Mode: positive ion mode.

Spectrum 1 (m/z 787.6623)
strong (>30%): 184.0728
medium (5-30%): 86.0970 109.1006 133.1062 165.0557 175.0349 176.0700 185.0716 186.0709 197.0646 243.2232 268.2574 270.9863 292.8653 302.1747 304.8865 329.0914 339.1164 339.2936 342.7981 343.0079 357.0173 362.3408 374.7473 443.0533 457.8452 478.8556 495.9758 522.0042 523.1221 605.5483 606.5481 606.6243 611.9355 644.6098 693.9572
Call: Low-mass fragments fit 109.1006 C8H13+, 86.0970 C5H12N+. Formula: undetermined. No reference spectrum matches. It comes off at 7.4 min.

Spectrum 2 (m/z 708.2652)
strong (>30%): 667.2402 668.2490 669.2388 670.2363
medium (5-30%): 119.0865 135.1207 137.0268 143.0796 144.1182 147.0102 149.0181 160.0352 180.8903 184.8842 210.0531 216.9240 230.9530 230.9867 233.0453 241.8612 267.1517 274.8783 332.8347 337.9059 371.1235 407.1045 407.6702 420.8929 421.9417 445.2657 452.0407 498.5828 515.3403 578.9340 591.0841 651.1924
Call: Low-mass fragments fit 119.0865 C9H11+. Formula: undetermined. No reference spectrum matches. It comes off at 10.6 min.

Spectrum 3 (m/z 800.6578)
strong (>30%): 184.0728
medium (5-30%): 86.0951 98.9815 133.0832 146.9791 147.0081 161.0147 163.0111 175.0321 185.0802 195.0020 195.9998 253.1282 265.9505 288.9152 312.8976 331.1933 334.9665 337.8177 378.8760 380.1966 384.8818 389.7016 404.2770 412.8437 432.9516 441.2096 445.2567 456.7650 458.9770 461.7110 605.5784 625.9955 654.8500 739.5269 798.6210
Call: Best ion formula, uncertain: C46H91NO7P+. A better scan would help confirm this. It comes off at 7.9 min.

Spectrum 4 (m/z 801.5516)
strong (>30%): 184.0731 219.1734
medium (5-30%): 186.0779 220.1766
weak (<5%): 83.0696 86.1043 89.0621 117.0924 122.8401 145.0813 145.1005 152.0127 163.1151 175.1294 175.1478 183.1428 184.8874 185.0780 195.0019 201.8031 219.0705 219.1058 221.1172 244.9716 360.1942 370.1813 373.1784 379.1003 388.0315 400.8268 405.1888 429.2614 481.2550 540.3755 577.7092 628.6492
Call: Formula: undetermined. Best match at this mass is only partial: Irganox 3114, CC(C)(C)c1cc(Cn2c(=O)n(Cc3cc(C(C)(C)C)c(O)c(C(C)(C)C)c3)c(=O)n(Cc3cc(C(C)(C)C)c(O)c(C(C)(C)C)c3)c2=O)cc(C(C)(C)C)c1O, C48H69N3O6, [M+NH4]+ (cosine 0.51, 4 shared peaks). It comes off at 9.9 min.

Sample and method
Species: Homo sapiens
Instrument: maXis
Preparation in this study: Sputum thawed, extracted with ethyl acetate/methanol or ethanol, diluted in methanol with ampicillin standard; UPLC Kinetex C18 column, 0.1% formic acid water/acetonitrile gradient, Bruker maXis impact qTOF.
Material: mouth rinse
Method: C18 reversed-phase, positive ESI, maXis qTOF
Project: Cross Sectional CF Sputum Samples
Keywords: cystic fibrosis, sputum
Repository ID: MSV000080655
